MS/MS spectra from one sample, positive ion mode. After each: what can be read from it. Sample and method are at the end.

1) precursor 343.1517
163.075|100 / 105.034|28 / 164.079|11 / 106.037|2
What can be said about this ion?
Tentatively Di(propylene glycol) dibenzoate, CC(COCC(C)OC(=O)c1ccccc1)OC(=O)c1ccccc1 (C20H22O5, [M+H]+). Confidence 0.61. It comes off at 6.1 min.
Ranked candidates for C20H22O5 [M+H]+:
- Di(propylene glycol) dibenzoate, CC(COCC(C)OC(=O)c1ccccc1)OC(=O)c1ccccc1, p=0.61
- 2-(2-benzoyloxypropoxy)propyl benzoate, CC(COC(=O)c1ccccc1)OCC(C)OC(=O)c1ccccc1, p=0.11
- 3-(3-benzoyloxypropoxy)propyl benzoate, O=C(OCCCOCCCOC(=O)c1ccccc1)c1ccccc1, p=0.10
- 2-(1-benzoyloxypropan-2-yloxy)propyl benzoate, CC(COC(=O)c1ccccc1)OC(C)COC(=O)c1ccccc1, p=0.09
- not listed, p=0.09
Peaks:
- m/z 163.075 C10H11O2+
- m/z 105.034 C7H5O+

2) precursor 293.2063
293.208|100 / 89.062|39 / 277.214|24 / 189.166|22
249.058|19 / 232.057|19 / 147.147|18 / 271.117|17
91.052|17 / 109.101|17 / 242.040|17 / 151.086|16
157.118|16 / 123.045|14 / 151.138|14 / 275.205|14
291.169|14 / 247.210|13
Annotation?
Ion formula probably C16H30NaO3+. This ion alone may not settle the call. Much of the strong signal is not assigned to this ion. It comes off at 5.8 min.

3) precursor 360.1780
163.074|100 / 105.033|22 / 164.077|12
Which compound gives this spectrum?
Tentatively Di(propylene glycol) dibenzoate, CC(COCC(C)OC(=O)c1ccccc1)OC(=O)c1ccccc1 (C20H22O5, [M+NH4]+). Confidence 0.63. It comes off at 6.1 min.
Ranked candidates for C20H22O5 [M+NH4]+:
- Di(propylene glycol) dibenzoate, CC(COCC(C)OC(=O)c1ccccc1)OC(=O)c1ccccc1, p=0.63
- 2-(2-benzoyloxypropoxy)propyl benzoate, CC(COC(=O)c1ccccc1)OCC(C)OC(=O)c1ccccc1, p=0.14
- 2-(1-benzoyloxypropan-2-yloxy)propyl benzoate, CC(COC(=O)c1ccccc1)OC(C)COC(=O)c1ccccc1, p=0.06
- 3-(3-benzoyloxypropoxy)propyl benzoate, O=C(OCCCOCCCOC(=O)c1ccccc1)c1ccccc1, p=0.04
- not listed, p=0.13
Peaks:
- m/z 163.074 C10H11O2+
- m/z 105.033 C7H5O+

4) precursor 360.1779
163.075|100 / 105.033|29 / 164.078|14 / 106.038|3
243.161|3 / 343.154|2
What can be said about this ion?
Tentatively Di(propylene glycol) dibenzoate, CC(COCC(C)OC(=O)c1ccccc1)OC(=O)c1ccccc1 (C20H22O5, [M+NH4]+). Confidence 0.62. It comes off at 6.1 min.
Ranked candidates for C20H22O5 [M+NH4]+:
- Di(propylene glycol) dibenzoate, CC(COCC(C)OC(=O)c1ccccc1)OC(=O)c1ccccc1, p=0.62
- 2-(2-benzoyloxypropoxy)propyl benzoate, CC(COC(=O)c1ccccc1)OCC(C)OC(=O)c1ccccc1, p=0.14
- 2-(1-benzoyloxypropan-2-yloxy)propyl benzoate, CC(COC(=O)c1ccccc1)OC(C)COC(=O)c1ccccc1, p=0.06
- 3-(3-benzoyloxypropoxy)propyl benzoate, O=C(OCCCOCCCOC(=O)c1ccccc1)c1ccccc1, p=0.04
- not listed, p=0.14
Peaks:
- m/z 163.075 C10H11O2+
- m/z 105.033 C7H5O+

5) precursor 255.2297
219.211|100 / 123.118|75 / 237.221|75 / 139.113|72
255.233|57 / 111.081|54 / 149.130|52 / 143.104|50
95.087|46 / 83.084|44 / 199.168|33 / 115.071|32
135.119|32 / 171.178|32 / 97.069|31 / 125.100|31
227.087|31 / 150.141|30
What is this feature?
Ion formula probably C16H31O2+. It comes off at 6.0 min.

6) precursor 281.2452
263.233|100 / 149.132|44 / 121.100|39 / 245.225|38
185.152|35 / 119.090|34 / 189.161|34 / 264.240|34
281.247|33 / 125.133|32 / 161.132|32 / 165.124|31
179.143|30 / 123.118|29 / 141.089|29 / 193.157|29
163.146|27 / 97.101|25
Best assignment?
Ion formula probably C18H33O2+. It comes off at 6.1 min.

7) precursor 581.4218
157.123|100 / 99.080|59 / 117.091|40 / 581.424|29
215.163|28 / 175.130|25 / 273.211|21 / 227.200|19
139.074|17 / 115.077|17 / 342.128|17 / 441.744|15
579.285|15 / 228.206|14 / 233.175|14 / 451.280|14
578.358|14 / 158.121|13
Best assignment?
Ion formula C30H61O10+; adduct and structure open. A better scan would help confirm this. It comes off at 6.0 min.

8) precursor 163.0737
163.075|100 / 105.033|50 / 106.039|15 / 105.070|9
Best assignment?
Ion formula probably C10H11O2+. Confidence 0.60. It comes off at 5.9 min.
Ranked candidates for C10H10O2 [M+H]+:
- Benzoylacetone, CC(=O)CC(=O)c1ccccc1, p=0.38
- Allyl benzoate, C=CCOC(=O)c1ccccc1, p=0.04
- not listed, p=0.58
Peaks:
- m/z 163.075 C10H11O2+ precursor
- m/z 105.070 C8H9+ (loss of C2H2O2)
- m/z 105.033 C7H5O+ (loss of C3H6O)

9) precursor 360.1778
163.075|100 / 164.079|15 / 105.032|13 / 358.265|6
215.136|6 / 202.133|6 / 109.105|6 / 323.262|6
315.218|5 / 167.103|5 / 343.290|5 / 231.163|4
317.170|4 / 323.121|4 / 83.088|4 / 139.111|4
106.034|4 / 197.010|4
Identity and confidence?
Ion formula probably C20H26NO5+. A better scan would help confirm this. Confidence 0.89. It comes off at 5.9 min.
Peaks:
- m/z 163.075 C10H11O2+
- m/z 139.111 C9H15O+
- m/z 105.032 C7H5O+

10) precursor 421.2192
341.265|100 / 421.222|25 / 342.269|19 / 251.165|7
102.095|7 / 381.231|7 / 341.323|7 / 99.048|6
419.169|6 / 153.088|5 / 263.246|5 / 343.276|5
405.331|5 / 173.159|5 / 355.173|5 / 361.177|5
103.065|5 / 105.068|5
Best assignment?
Likely formula C18H38O7S ([M+Na]+, ion C18H38NaO7S+). A better scan would help confirm this. Confidence 0.72. It comes off at 6.2 min.
Ranked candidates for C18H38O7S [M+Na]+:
- 2-[2-(2-dodecoxyethoxy)ethoxy]ethyl hydrogen sulfate, CCCCCCCCCCCCOCCOCCOCCOS(=O)(=O)O, p=0.33
- not listed, p=0.67
Peaks:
- m/z 421.222 C18H38NaO7S+ precursor
- m/z 381.231 C18H37O6S+ (loss of HNaO)
- m/z 341.265 C18H38NaO4+ (loss of SO3)
- m/z 153.088 C7H14NaO2+

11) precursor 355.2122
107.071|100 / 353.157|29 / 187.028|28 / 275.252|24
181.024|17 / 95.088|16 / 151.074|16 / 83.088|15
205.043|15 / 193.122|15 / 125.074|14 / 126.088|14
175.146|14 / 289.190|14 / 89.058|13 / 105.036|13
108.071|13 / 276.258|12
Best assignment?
Ion formula probably C16H35O6S+. A better scan would help confirm this. Much of the strong signal is not assigned to this ion. It comes off at 6.2 min.

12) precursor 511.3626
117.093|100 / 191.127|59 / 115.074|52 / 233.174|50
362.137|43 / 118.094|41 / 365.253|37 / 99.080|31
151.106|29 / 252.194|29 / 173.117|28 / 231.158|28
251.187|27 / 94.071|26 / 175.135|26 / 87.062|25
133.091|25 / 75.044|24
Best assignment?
By mass alone: 117.093 C6H13O2+, 75.044 C3H7O2+. No confident formula. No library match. It comes off at 6.1 min.

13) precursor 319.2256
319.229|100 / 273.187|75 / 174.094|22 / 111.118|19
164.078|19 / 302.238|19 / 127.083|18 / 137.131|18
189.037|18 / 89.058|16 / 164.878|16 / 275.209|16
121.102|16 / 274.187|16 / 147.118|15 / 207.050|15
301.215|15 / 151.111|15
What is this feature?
Ion formula probably C20H31O3+. It comes off at 5.9 min.

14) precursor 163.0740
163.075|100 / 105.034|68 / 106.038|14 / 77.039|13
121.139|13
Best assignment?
Ion formula probably C10H11O2+. Confidence 0.64. It comes off at 5.9 min.
Ranked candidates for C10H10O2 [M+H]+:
- Benzoylacetone, CC(=O)CC(=O)c1ccccc1, p=0.41
- Allyl benzoate, C=CCOC(=O)c1ccccc1, p=0.03
- not listed, p=0.56
Peaks:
- m/z 163.075 C10H11O2+ precursor
- m/z 105.034 C7H5O+ (loss of C3H6O)
- m/z 77.039 C6H5+ (loss of C4H6O2)

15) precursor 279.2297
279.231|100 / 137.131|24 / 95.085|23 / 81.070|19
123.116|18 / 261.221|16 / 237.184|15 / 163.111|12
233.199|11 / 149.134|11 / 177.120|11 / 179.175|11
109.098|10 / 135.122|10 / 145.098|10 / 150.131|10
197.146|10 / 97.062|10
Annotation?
Ion formula probably C18H31O2+. It comes off at 5.9 min.

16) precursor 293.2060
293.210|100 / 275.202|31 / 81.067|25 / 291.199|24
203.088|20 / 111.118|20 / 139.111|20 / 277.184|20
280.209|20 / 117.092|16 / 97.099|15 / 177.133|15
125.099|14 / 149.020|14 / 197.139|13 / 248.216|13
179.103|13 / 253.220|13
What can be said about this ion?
Ion formula probably C16H30NaO3+. This ion alone may not settle the call. It comes off at 5.8 min.

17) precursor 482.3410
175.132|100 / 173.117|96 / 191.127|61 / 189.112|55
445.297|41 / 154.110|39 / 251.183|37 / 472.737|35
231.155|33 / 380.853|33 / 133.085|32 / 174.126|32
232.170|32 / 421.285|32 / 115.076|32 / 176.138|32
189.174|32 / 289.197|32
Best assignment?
No confident formula. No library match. It comes off at 5.8 min.

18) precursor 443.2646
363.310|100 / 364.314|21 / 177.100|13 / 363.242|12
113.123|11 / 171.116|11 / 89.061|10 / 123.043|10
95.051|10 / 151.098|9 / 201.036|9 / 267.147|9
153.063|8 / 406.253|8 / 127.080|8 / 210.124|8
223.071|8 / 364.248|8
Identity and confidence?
[M+H]+ of C20H42O8S; a weak lead is CCCCCCCCCCCCOCCOCCOCCOCCOS(=O)(=O)O or something close to it. Likely class: Organic sulfuric acids and derivatives. A better scan would help confirm this. Confidence 0.65. It comes off at 6.3 min.
Ranked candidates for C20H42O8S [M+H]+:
- CCCCCCCCCCCCOCCOCCOCCOCCOS(=O)(=O)O, p=0.65
- not listed, p=0.35
Peaks:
- m/z 363.310 C20H43O5+ (loss of SO3)
- m/z 363.242 C18H35O7+ (loss of C2H8OS)
- m/z 267.147 C11H23O7+
- m/z 171.116 C13H15+
- m/z 151.098 C6H15O4+
- m/z 123.043 C7H7O2+
- m/z 89.061 C4H9O2+

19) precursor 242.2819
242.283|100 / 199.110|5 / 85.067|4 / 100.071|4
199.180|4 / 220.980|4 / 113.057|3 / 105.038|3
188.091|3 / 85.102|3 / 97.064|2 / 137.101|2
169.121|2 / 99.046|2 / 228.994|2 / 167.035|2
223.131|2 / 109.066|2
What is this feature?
Ion formula probably C16H36N+. A better scan would help confirm this. It comes off at 5.9 min.

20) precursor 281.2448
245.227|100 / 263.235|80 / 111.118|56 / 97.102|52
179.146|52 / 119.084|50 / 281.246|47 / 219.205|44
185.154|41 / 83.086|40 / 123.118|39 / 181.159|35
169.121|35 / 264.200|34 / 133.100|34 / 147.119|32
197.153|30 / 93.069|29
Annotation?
Ion formula probably C18H33O2+. Confidence 0.87. It comes off at 6.1 min.
Peaks:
- m/z 281.246 C18H33O2+ precursor
- m/z 263.235 C18H31O+ (loss of H2O)
- m/z 245.227 C18H29+ (loss of 2 H2O)
- m/z 197.153 C12H21O2+ (loss of C6H12)
- m/z 185.154 C11H21O2+ (loss of C7H12)
- m/z 181.159 C12H21O+
- m/z 169.121 C10H17O2+
- m/z 147.119 C11H15+
- m/z 133.100 C10H13+
- m/z 123.118 C9H15+
- m/z 119.084 C9H11+
- m/z 111.118 C8H15+
- m/z 97.102 C7H13+
- m/z 93.069 C7H9+
- m/z 83.086 C6H11+

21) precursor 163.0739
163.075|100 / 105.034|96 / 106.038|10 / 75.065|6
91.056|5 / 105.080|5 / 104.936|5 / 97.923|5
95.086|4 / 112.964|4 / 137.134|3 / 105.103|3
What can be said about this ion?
Likely formula C10H10O2 ([M+H]+, ion C10H11O2+). A better scan would help confirm this. Confidence 0.75. It comes off at 6.1 min.
Ranked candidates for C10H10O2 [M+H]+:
- Benzoylacetone, CC(=O)CC(=O)c1ccccc1, p=0.23
- Allyl benzoate, C=CCOC(=O)c1ccccc1, p=0.18
- 1-(7-methoxycyclohepta-1,3,4,6-tetraen-1-yl)ethanone, COC1=CC=C=CC=C1C(C)=O, p=0.14
- not listed, p=0.45
Peaks:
- m/z 163.075 C10H11O2+ precursor
- m/z 105.034 C7H5O+ (loss of C3H6O)
- m/z 91.056 C7H7+ (loss of C3H4O2)

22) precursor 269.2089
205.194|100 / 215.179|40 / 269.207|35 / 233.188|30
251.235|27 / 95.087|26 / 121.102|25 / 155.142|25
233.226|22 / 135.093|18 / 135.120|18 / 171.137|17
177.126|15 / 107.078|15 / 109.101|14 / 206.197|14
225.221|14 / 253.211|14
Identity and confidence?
Ion formula probably C16H29O3+. Confidence 0.69. It comes off at 6.0 min.
Peaks:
- m/z 233.188 C16H25O+ (loss of 2 H2O)
- m/z 225.221 C15H29O+ (loss of CO2)
- m/z 215.179 C16H23+ (loss of 3 H2O)
- m/z 205.194 C15H25+ (loss of CH2O2 + H2O)
- m/z 171.137 C10H19O2+ (loss of C6H10O)
- m/z 155.142 C10H19O+
- m/z 121.102 C9H13+
- m/z 109.101 C8H13+
- m/z 95.087 C7H11+

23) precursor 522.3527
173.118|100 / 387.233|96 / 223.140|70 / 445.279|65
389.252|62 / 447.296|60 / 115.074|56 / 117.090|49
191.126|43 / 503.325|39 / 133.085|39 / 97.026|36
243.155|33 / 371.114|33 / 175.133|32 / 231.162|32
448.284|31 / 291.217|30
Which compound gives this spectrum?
Ion formula probably C26H53NO7P+. A better scan would help confirm this. It comes off at 6.1 min.

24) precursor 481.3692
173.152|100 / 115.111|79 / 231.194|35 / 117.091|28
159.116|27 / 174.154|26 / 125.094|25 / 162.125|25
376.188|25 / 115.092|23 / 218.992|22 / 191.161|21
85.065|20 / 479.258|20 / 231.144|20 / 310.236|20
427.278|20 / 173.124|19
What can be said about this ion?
Ion formula probably C25H53O8+. A better scan would help confirm this. It comes off at 6.0 min.

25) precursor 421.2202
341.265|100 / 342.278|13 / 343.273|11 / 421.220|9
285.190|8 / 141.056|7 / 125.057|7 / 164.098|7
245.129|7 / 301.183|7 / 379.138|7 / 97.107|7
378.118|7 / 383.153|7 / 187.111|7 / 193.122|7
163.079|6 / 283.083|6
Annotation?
Likely formula C18H38O7S ([M+Na]+, ion C18H38NaO7S+). A better scan would help confirm this. Confidence 0.75. It comes off at 6.2 min.
Ranked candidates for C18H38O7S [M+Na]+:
- 2-[2-(2-dodecoxyethoxy)ethoxy]ethyl hydrogen sulfate, CCCCCCCCCCCCOCCOCCOCCOS(=O)(=O)O, p=0.33
- not listed, p=0.67
Peaks:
- m/z 421.220 C18H38NaO7S+ precursor
- m/z 341.265 C18H38NaO4+ (loss of SO3)
- m/z 285.190 C16H29O2S+
- m/z 163.079 C7H15O2S+
- m/z 141.056 C7H9O3+
- m/z 125.057 C5H10NaO2+

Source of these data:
Source: Homo sapiens
Acquired on: maXis
Sample metadata: clinical group: healthy; method: reverse phase C18, positive ESI, Maxis Impact II; material: skin swab, upper back; time: Week 3
Data set: Lululemon clothes study
